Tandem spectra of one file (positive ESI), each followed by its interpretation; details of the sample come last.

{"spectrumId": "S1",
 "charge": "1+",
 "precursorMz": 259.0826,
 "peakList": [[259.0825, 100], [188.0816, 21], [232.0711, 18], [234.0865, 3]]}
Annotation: Ion formula probably C12H11N4O3+. Observed at 135 s.
Fragment ions: 259.0825 C12H11N4O3+ (precursor); 232.0711 C11H10N3O3+ (HCN lost); 188.0816 C10H10N3O+ (C2HNO2 lost)

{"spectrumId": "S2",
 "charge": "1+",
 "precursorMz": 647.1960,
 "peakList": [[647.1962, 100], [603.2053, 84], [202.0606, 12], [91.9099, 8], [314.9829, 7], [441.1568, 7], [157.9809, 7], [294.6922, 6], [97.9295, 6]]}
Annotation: Ion formula probably C29H36NaO15+. Observed at 146 s.
Fragment ions: 647.1962 C29H36NaO15+ (precursor); 603.2053 C28H36NaO13+ (CO2 lost); 314.9829 C7H7O14+; 202.0606 C10H11NaO3+•

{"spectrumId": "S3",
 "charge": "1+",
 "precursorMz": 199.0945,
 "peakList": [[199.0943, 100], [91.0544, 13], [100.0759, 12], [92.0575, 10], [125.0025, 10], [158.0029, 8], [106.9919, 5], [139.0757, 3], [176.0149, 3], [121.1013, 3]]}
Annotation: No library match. No confident formula. Observed at 158 s.

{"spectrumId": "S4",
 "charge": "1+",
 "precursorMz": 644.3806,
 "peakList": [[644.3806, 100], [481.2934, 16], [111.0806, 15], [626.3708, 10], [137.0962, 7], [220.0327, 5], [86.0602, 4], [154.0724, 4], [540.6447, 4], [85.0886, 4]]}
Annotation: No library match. No confident formula. Mass differences fit H2O to 626.3708. Small ions: 137.0962 C9H13O+, 111.0806 C7H11O+, 86.0602 C4H8NO+. Observed at 198 s.

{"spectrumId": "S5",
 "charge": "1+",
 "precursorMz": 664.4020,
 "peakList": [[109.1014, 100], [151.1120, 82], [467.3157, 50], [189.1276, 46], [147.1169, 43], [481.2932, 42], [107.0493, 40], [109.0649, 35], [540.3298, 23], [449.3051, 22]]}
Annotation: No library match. No confident formula. Small ions: 151.1120 C10H15O+, 147.1169 C11H15+, 109.1014 C8H13+, 109.0649 C7H9O+, 107.0493 C7H7O+. Observed at 215 s.

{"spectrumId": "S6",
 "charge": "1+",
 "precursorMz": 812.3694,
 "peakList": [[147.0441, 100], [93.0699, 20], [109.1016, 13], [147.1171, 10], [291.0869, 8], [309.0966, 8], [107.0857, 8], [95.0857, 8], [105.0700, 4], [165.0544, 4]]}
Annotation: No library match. No confident formula. Small ions: 147.1171 C11H15+, 109.1016 C8H13+, 107.0857 C8H11+, 95.0857 C7H11+, 93.0699 C7H9+. Observed at 218 s.

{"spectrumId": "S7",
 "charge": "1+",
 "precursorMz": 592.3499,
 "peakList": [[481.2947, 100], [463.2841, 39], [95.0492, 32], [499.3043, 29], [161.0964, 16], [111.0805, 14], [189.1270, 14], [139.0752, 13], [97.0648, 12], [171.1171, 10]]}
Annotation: C32H50NO9+; most likely C32H46O9 as [M+NH4]+. No structure assigned. Observed at 229 s.
Chance of each structure for C32H46O9 [M+NH4]+: Cucurbitacin A, CC(=O)OC(C)(C)C=CC(=O)C(C)(O)C1C(O)CC2(C)C3CC=C4C(CC(O)C(=O)C4(C)C)C3(CO)C(=O)CC12C (0.06); CC(C)(C=CC(=O)C(C)(O)C1C(O)CC2(C)C3CC=C4C(CC(O)C(=O)C4(C)C)C3(C)C(=O)CC12C)OC(=O)CO (in silico) (0.04); other (0.90)
Fragment ions: 499.3043 C30H43O6+ (C2H7NO3 lost); 481.2947 C30H41O5+; 463.2841 C30H39O4+; 189.1270 C13H17O+; 171.1171 C13H15+; 161.0964 C11H13O+; 139.0752 C8H11O2+; 111.0805 C7H11O+; 97.0648 C6H9O+; 95.0492 C6H7O+

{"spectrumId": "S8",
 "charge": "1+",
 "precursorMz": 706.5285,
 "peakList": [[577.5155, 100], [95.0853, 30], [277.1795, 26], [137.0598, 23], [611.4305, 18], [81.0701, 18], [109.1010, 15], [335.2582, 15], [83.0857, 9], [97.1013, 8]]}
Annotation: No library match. No confident formula. Small ions: 109.1010 C8H13+, 97.1013 C7H13+, 95.0853 C7H11+, 83.0857 C6H11+, 81.0701 C6H9+. Observed at 354 s.

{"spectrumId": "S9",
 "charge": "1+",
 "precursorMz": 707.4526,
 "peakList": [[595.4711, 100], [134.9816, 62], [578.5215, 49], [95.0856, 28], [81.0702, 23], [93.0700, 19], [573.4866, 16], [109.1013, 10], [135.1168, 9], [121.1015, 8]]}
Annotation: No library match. No confident formula. Small ions: 135.1168 C10H15+, 121.1015 C9H13+, 109.1013 C8H13+, 95.0856 C7H11+, 93.0700 C7H9+, 81.0702 C6H9+. Observed at 395 s.

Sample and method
Sample origin: Cucumis melo
MS platform: Q Exactive
Material: stem 5
Treatment: Pseudomonas 1606 and 3610 together
Dataset: bacterized plants
Keywords: Bacterized plants
